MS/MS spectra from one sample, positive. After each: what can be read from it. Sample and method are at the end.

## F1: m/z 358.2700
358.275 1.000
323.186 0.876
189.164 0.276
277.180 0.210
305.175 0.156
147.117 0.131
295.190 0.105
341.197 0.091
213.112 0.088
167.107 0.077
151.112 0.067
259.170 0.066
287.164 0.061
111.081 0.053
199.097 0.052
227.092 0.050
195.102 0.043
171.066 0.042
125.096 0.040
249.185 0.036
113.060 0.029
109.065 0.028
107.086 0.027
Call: Small ions: 167.107 C10H15O2+, 151.112 C10H15O+, 147.117 C11H15+, 111.081 C7H11O+. Elutes at 7.6 min.

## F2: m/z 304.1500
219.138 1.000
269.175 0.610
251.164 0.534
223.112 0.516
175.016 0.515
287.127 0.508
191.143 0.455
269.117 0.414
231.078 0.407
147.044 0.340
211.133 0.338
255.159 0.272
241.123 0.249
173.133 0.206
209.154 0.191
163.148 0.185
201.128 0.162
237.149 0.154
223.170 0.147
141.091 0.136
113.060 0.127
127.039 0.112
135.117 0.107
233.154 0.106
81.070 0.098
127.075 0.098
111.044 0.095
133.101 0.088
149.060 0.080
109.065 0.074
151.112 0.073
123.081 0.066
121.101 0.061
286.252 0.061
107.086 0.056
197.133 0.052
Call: Small ions: 173.133 C13H17+, 163.148 C12H19+, 141.091 C8H13O2+, 135.117 C10H15+, 127.075 C7H11O2+, 127.039 C6H7O3+, 121.101 C9H13+, 113.060 C6H9O2+, 111.044 C6H7O2+, 109.065 C7H9O+, 107.086 C8H11+, 81.070 C6H9+. Elutes at 7.7 min.

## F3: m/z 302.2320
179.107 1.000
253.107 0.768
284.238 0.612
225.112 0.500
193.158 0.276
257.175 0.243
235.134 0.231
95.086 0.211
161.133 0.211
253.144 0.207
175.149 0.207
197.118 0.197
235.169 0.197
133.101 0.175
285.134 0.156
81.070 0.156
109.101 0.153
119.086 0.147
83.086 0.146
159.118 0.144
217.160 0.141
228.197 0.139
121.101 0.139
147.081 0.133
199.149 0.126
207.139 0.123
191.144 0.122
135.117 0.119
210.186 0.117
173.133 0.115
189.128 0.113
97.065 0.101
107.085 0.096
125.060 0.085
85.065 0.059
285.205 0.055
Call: Losses from the precursor: C2H7N to 257.175. Small ions: 109.101 C8H13+, 97.065 C6H9O+, 95.086 C7H11+, 85.065 C5H9O+, 83.086 C6H11+, 81.070 C6H9+. Elutes at 7.7 min.

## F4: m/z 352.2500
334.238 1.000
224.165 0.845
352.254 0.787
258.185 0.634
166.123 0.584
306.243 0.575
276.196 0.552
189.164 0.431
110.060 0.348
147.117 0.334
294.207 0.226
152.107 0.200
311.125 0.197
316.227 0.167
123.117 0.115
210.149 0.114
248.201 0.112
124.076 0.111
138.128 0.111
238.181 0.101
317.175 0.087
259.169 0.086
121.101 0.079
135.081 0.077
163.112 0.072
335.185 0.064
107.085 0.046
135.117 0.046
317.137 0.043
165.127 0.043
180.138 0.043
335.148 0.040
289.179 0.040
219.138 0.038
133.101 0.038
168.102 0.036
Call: Losses from the precursor: H2O to 334.238. Formula candidates: C20H34NO4+ (93% of fragment height). If C20H34NO4+: main product ions: 334.238 C20H32NO3+, 316.227 C20H30NO2+, 306.243 C19H32NO2+, 294.207 C17H28NO3+, 276.196 C17H26NO2+, 259.169 C17H23O2+, 258.185 C17H24NO+, 248.201 C16H26NO+, 238.181 C14H24NO2+, 224.165 C13H22NO2+, 210.149 C12H20NO2+, 189.164 C14H21+, 180.138 C11H18NO+, 166.123 C10H16NO+, 165.127 C11H17O+, 163.112 C11H15O+, 152.107 C9H14NO+, 147.117 C11H15+, 138.128 C9H16N+, 135.117 C10H15+, 135.081 C9H11O+, 124.076 C7H10NO+, 123.117 C9H15+, 121.101 C9H13+, 110.060 C6H8NO+, 107.085 C8H11+. Elutes at 7.7 min.

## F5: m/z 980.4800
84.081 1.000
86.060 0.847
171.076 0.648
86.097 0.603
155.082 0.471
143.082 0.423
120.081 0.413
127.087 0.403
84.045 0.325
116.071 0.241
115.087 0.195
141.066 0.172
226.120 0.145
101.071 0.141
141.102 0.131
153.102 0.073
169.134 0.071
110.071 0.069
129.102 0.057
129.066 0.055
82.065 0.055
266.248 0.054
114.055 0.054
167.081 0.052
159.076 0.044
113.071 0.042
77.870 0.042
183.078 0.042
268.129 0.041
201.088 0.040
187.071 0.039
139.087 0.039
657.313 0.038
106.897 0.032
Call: Small ions: 171.076 C7H11N2O3+, 169.134 C9H17N2O+, 155.082 C7H11N2O2+, 153.102 C8H13N2O+, 143.082 C6H11N2O2+, 141.102 C7H13N2O+, 141.066 C6H9N2O2+, 129.066 C5H9N2O2+, 127.087 C6H11N2O+, 120.081 C8H10N+, 116.071 C5H10NO2+, 115.087 C5H11N2O+, 114.055 C5H8NO2+, 110.071 C5H8N3+, 101.071 C4H9N2O+, 86.097 C5H12N+, 86.060 C4H8NO+, 84.081 C5H10N+, 84.045 C4H6NO+, 82.065 C5H8N+. Elutes at 7.8 min.

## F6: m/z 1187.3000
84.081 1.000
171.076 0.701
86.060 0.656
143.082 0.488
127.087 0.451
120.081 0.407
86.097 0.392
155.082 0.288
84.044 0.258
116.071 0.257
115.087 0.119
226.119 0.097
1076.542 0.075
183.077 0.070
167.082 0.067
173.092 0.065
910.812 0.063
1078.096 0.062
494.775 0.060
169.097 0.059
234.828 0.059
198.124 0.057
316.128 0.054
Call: Small ions: 173.092 C7H13N2O3+, 171.076 C7H11N2O3+, 169.097 C8H13N2O2+, 167.082 C8H11N2O2+, 155.082 C7H11N2O2+, 143.082 C6H11N2O2+, 127.087 C6H11N2O+, 120.081 C8H10N+, 116.071 C5H10NO2+, 115.087 C5H11N2O+, 86.097 C5H12N+, 86.060 C4H8NO+, 84.081 C5H10N+, 84.044 C4H6NO+. Elutes at 7.8 min.

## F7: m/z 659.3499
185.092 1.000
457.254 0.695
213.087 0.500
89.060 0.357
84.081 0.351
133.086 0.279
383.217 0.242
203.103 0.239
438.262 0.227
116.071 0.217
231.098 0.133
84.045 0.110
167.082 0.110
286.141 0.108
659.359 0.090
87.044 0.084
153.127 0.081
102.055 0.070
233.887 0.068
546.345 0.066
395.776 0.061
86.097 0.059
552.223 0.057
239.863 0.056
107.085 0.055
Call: Small ions: 167.082 C8H11N2O2+, 133.086 C6H13O3+, 116.071 C5H10NO2+, 107.085 C8H11+, 102.055 C4H8NO2+, 89.060 C4H9O2+, 87.044 C4H7O2+, 86.097 C5H12N+, 84.081 C5H10N+, 84.045 C4H6NO+. Elutes at 7.9 min.

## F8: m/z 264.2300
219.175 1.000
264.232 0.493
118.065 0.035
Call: Ion formula probably C17H30NO+. Elutes at 7.9 min.
Peak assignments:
  219.175: C15H23O+ (C2H7N lost)
  264.232: C17H30NO+ precursor

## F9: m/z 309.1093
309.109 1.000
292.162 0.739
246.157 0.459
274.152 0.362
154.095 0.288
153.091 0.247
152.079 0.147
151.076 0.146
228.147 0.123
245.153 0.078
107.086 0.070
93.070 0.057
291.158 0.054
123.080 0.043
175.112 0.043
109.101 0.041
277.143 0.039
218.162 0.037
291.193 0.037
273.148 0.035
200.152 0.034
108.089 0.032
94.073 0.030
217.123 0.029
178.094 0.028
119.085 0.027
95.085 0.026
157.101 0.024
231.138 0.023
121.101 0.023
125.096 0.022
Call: Composition C17H18NaO4+; not identified further. Another ion of the same compound would help confirm this. Some main peaks are unassigned, so the spectrum may be mixed. Elutes at 8.1 min.

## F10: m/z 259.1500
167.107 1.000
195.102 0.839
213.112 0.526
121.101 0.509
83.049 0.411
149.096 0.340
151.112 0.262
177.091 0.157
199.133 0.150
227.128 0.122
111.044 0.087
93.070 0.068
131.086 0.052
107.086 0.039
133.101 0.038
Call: Small ions: 131.086 C10H11+, 121.101 C9H13+, 93.070 C7H9+. Elutes at 8.1 min.

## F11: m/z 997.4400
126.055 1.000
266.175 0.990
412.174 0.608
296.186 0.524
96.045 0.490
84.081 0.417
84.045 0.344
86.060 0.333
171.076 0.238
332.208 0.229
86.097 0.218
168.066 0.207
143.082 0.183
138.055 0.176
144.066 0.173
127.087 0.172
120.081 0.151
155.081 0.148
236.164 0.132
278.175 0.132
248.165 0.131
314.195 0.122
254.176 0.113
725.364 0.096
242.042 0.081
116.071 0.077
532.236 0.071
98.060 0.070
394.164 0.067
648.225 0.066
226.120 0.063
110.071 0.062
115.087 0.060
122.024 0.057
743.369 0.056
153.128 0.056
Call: Small ions: 171.076 C7H11N2O3+, 168.066 C8H10NO3+, 155.081 C7H11N2O2+, 153.128 C10H17O+, 144.066 C6H10NO3+, 143.082 C6H11N2O2+, 138.055 C7H8NO2+, 127.087 C6H11N2O+, 126.055 C6H8NO2+, 120.081 C8H10N+, 116.071 C5H10NO2+, 115.087 C5H11N2O+, 110.071 C5H8N3+, 98.060 C5H8NO+, 96.045 C5H6NO+, 86.097 C5H12N+, 86.060 C4H8NO+, 84.081 C5H10N+, 84.045 C4H6NO+. Elutes at 8.1 min.

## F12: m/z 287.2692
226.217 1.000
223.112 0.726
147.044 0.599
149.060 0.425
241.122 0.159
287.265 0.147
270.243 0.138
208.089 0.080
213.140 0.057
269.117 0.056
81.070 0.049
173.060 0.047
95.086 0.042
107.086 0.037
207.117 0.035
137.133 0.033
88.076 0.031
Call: Ion C16H35N2O2+, likely [M+H]+ of C16H34N2O2; structure open. Elutes at 8.3 min.

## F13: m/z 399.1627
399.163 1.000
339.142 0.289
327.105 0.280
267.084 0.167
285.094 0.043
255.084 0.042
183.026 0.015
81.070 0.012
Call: Ion C17H28NaO9+, likely [M+Na]+ of C17H28O9; structure open. Elutes at 8.4 min.
Peak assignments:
  81.070: C6H9+
  183.026: C6H8NaO5+
  255.084: C10H16NaO6+ (C7H12O3 lost)
  267.084: C11H16NaO6+ (C6H12O3 lost)
  285.094: C11H18NaO7+ (C6H10O2 lost)
  327.105: C13H20NaO8+ (C4H8O lost)
  339.142: C15H24NaO7+ (C2H4O2 lost)
  399.163: C17H28NaO9+ precursor

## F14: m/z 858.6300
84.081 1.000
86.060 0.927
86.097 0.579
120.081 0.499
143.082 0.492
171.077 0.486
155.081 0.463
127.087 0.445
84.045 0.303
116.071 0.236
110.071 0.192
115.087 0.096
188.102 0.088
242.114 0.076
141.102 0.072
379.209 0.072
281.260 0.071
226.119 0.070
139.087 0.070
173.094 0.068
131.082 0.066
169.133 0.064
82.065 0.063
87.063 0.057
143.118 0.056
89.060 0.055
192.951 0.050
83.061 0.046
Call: Small ions: 171.077 C7H11N2O3+, 155.081 C7H11N2O2+, 143.118 C7H15N2O+, 143.082 C6H11N2O2+, 141.102 C7H13N2O+, 139.087 C7H11N2O+, 131.082 C5H11N2O2+, 127.087 C6H11N2O+, 120.081 C8H10N+, 116.071 C5H10NO2+, 115.087 C5H11N2O+, 110.071 C5H8N3+, 89.060 C4H9O2+, 86.097 C5H12N+, 86.060 C4H8NO+, 84.081 C5H10N+, 84.045 C4H6NO+, 82.065 C5H8N+. Elutes at 8.7 min.

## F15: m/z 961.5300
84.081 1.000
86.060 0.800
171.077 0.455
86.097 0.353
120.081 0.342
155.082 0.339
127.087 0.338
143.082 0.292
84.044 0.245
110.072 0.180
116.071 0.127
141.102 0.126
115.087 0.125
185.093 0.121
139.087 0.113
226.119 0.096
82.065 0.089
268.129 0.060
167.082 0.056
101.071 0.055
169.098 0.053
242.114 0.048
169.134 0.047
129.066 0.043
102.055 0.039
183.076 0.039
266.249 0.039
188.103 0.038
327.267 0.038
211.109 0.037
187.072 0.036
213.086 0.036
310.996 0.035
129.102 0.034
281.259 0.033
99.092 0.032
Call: Small ions: 171.077 C7H11N2O3+, 169.098 C8H13N2O2+, 167.082 C8H11N2O2+, 155.082 C7H11N2O2+, 143.082 C6H11N2O2+, 141.102 C7H13N2O+, 139.087 C7H11N2O+, 127.087 C6H11N2O+, 120.081 C8H10N+, 116.071 C5H10NO2+, 115.087 C5H11N2O+, 110.072 C5H8N3+, 101.071 C4H9N2O+, 86.097 C5H12N+, 86.060 C4H8NO+, 84.081 C5H10N+, 84.044 C4H6NO+, 82.065 C5H8N+. Elutes at 8.9 min.

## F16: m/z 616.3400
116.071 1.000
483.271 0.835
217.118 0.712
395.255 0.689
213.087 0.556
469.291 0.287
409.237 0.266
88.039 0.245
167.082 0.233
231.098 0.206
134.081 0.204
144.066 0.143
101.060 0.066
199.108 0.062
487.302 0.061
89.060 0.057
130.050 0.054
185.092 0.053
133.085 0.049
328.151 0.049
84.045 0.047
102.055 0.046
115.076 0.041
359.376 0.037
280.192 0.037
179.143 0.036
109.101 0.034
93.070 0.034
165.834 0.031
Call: Small ions: 167.082 C8H11N2O2+, 144.066 C6H10NO3+, 134.081 C5H12NO3+, 130.050 C5H8NO3+, 116.071 C5H10NO2+, 101.060 C5H9O2+, 89.060 C4H9O2+, 88.039 C3H6NO2+. Elutes at 8.9 min.

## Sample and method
Source given for the study: environmental samples
MS platform: Q Exactive
This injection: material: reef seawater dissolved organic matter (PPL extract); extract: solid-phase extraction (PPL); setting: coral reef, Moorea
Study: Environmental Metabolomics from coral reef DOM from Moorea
